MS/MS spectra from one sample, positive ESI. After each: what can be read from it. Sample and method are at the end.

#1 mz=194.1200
(57.0704 2)
(58.0657 15) C3H8N+ loss of C8H8O2
(59.0498 1)
(89.0601 10)
(91.0540 1)
(93.0702 2) C7H9+ loss of C4H7NO2
(95.0491 3) C6H7O+ loss of C5H9NO
(107.0490 2)
(107.0857 2) C8H11+ loss of C3H5NO2
(111.9685 3)
(112.9671 2)
(115.0547 1)
(129.9790 2)
(133.0862 2)
(135.0443 51) C8H7O2+ loss of C3H9N
(135.1168 2)
(146.0959 2)
(149.0603 3) C9H9O2+ loss of C2H7N
(167.0706 5)
(177.1640 1)
(194.1178 100) C11H16NO2+ precursor
Result: Ion C11H16NO2+, likely [M+H]+ of C11H15NO2; structure open. (p = 0.83). RT = 320 s.
Structure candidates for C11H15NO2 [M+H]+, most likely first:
  Butyl 4-aminobenzoate, CCCCOC(=O)c1ccc(N)cc1 0.27
  pentyl pyridine-4-carboxylate, CCCCCOC(=O)c1ccncc1 0.04
  none of these 0.69

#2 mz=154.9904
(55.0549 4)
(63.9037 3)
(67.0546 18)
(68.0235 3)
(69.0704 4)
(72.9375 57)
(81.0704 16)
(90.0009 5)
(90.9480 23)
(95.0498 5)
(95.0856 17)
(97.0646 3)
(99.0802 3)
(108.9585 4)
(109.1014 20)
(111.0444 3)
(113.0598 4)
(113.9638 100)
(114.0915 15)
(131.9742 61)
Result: Reads as inorganic or metal-containing ion. (p = 0.80). RT = 326 s

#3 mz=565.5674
(61.0767 1)
(281.2951 28) C18H37N2+
(282.2788 88) C18H36NO+
(283.2814 7)
(299.3058 26) C18H39N2O+
(300.3063 1)
(309.3261 30) C20H41N2+
(309.3598 1)
(310.3099 100) C20H40NO+
(311.3154 7)
(323.2400 4)
(324.2419 1)
(327.3370 25) C20H43N2O+
(328.3409 2)
(419.5101 1)
(565.5659 12) C36H73N2O2+ precursor
Result: Likely N-[2-(hexadecanoylamino)ethyl]octadecanamide, CCCCCCCCCCCCCCCCCC(=O)NCCNC(=O)CCCCCCCCCCCCCCC or a close isomer (C36H72N2O2, [M+H]+). Class: Fatty Acyls. (p = 0.73). RT = 337 s.
Structure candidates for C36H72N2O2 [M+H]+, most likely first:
  N-[2-(hexadecanoylamino)ethyl]octadecanamide, CCCCCCCCCCCCCCCCCC(=O)NCCNC(=O)CCCCCCCCCCCCCCC 0.73
  none of these 0.27

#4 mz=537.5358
(89.0599 2)
(254.2475 1)
(264.2685 2)
(281.2949 32) C18H37N2+
(282.2787 100) C18H36NO+
(283.2830 9)
(299.3054 25) C18H39N2O+
(300.3087 2)
(537.5344 6) C34H69N2O2+ precursor
Result: Tentatively N-[2-(hexadecanoylamino)ethyl]hexadecanamide, CCCCCCCCCCCCCCCC(=O)NCCNC(=O)CCCCCCCCCCCCCCC or a related isomer (C34H68N2O2, [M+H]+). (p = 0.68). RT = 340 s.
Structure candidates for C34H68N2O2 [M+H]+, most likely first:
  N-[2-(hexadecanoylamino)ethyl]hexadecanamide, CCCCCCCCCCCCCCCC(=O)NCCNC(=O)CCCCCCCCCCCCCCC 0.68
  none of these 0.32

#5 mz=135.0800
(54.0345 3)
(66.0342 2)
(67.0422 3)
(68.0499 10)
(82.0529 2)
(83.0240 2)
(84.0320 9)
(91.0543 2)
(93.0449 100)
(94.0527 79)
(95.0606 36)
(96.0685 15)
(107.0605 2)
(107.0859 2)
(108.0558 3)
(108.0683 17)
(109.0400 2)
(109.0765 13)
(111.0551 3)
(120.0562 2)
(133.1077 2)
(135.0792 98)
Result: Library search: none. No formula scored well. Neutral losses: HCN to 108.0683. By mass alone: 95.0606 C5H7N2+, 93.0449 C5H5N2+, 68.0499 C4H6N+. RT = 350 s

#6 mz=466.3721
(57.0705 41) C4H9+
(69.0702 3)
(71.0859 42) C5H11+
(73.0288 63) C3H5O2+
(85.1014 30) C6H13+
(87.0443 3)
(89.0599 100)
(107.0703 3)
(133.0861 77)
(151.0968 10) C6H15O4+
(177.1124 11)
(180.1746 2)
(195.1230 3)
(205.1077 3)
(207.2654 2)
(239.1494 68) C10H23O6+
(267.1438 4)
(305.9921 2)
(380.8750 2)
(421.3514 15) C23H49O6+ loss of CH3NO
(447.3499 3)
(466.3731 3) C24H52NO7+ precursor
Result: Ion C24H52NO7+, likely [M+NH4]+ of C24H48O7; structure open. This scan alone may not settle the call. (p = 0.73). RT = 351 s.
Structure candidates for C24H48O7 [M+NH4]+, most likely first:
  CCCCCCCCCCCCCC(=O)OCCOCCOCCOCCOCCO 0.05
  CCCCCCCCCCCCCOCCOCCOCCOCCOCCOC=O (in silico) 0.05
  CCCCCCCCCCCCOCCOCCOCCOCCOCCOC(C)=O 0.03
  none of these 0.87

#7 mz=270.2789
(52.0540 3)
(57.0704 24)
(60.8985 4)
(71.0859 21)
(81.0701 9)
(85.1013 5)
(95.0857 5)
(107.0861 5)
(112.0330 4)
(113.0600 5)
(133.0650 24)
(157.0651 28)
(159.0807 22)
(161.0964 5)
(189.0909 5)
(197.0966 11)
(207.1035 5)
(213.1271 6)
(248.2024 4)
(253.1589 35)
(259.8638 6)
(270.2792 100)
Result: Composition C17H36NO+; not identified further. RT = 352 s

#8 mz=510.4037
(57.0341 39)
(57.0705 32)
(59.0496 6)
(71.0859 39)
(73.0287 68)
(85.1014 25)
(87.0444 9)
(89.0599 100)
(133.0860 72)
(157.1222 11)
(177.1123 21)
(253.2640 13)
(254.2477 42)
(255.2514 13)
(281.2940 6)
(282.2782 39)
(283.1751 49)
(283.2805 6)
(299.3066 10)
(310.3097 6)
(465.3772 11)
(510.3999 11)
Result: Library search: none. No formula scored well. By mass alone: 133.0860 C6H13O3+, 89.0599 C4H9O2+, 87.0444 C4H7O2+, 85.1014 C6H13+, 73.0287 C3H5O2+, 71.0859 C5H11+, 59.0496 C3H7O+, 57.0705 C4H9+, 57.0341 C3H5O+. RT = 352 s

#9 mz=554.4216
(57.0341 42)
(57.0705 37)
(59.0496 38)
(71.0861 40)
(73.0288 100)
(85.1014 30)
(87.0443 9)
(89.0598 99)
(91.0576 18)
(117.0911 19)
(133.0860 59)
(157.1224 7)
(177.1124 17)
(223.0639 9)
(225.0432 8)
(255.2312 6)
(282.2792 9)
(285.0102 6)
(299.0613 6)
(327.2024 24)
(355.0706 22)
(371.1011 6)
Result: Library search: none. No formula scored well. By mass alone: 157.1224 C9H17O2+, 133.0860 C6H13O3+, 117.0911 C6H13O2+, 89.0598 C4H9O2+, 87.0443 C4H7O2+, 85.1014 C6H13+, 73.0288 C3H5O2+, 71.0861 C5H11+, 59.0496 C3H7O+, 57.0705 C4H9+, 57.0341 C3H5O+. RT = 354 s

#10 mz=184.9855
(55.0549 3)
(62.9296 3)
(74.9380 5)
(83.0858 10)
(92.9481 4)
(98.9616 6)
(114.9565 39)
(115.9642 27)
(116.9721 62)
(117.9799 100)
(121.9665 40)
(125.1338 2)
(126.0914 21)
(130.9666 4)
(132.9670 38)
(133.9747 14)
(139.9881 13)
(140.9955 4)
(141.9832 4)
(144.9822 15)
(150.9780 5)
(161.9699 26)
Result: Reads as inorganic or metal-containing ion. (p = 0.80). RT = 355 s

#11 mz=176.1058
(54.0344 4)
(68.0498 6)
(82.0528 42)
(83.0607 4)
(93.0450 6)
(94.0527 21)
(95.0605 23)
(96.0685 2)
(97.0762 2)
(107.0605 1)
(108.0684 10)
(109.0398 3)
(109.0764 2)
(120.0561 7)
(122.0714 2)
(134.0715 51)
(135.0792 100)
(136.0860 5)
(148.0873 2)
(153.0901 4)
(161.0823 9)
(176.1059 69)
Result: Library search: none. No formula scored well. By mass alone: 134.0715 C7H8N3+, 68.0498 C4H6N+. RT = 357 s

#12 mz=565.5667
(61.0766 1)
(281.2950 32) C18H37N2+
(282.2787 100) C18H36NO+
(283.2818 7)
(299.3057 23) C18H39N2O+
(309.3260 30) C20H41N2+
(310.3096 94) C20H40NO+
(311.2906 4)
(311.3142 5)
(327.3369 19) C20H43N2O+
(565.5675 11) C36H73N2O2+ precursor
Result: Likely N-[2-(hexadecanoylamino)ethyl]octadecanamide, CCCCCCCCCCCCCCCCCC(=O)NCCNC(=O)CCCCCCCCCCCCCCC or a close isomer (C36H72N2O2, [M+H]+). Class: Fatty Acyls. (p = 0.73). RT = 359 s.
Structure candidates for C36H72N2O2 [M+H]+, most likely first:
  N-[2-(hexadecanoylamino)ethyl]octadecanamide, CCCCCCCCCCCCCCCCCC(=O)NCCNC(=O)CCCCCCCCCCCCCCC 0.73
  none of these 0.27

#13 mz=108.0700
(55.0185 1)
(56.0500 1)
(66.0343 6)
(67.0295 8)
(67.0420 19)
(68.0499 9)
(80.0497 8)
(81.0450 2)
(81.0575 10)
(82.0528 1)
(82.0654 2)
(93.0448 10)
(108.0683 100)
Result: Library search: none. No formula scored well. By mass alone: 93.0448 C5H5N2+, 81.0450 C4H5N2+, 80.0497 C5H6N+, 68.0499 C4H6N+, 67.0295 C3H3N2+, 66.0343 C4H4N+. RT = 360 s

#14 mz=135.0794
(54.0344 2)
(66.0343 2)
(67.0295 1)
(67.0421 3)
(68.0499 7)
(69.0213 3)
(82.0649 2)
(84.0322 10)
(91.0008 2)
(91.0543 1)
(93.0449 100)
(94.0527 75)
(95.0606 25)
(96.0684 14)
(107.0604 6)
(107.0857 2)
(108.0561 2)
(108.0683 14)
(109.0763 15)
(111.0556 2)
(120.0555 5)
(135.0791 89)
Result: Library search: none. No formula scored well. Neutral losses: HCN to 108.0683. By mass alone: 120.0555 C6H6N3+, 107.0604 C6H7N2+, 95.0606 C5H7N2+, 93.0449 C5H5N2+, 68.0499 C4H6N+. RT = 362 s

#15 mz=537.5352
(143.1067 1)
(254.2482 1)
(281.2949 32) C18H37N2+
(282.2787 100) C18H36NO+
(283.2823 8)
(299.3053 26) C18H39N2O+
(300.3081 2)
(310.3106 2)
(537.5361 7) C34H69N2O2+ precursor
Result: Tentatively N-[2-(hexadecanoylamino)ethyl]hexadecanamide, CCCCCCCCCCCCCCCC(=O)NCCNC(=O)CCCCCCCCCCCCCCC or a related isomer (C34H68N2O2, [M+H]+). Class: Fatty Acyls. (p = 0.68). RT = 362 s.
Structure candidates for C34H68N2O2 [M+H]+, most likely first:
  N-[2-(hexadecanoylamino)ethyl]hexadecanamide, CCCCCCCCCCCCCCCC(=O)NCCNC(=O)CCCCCCCCCCCCCCC 0.68
  none of these 0.32

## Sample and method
Sample origin: Homo sapiens
Mass spectrometer: Q Exactive
Sample: method: C18 positive ESI, Q Exactive; run type: standard; material: standard mix of compounds
Data set: Amerindians UrbanizationGradient
Repository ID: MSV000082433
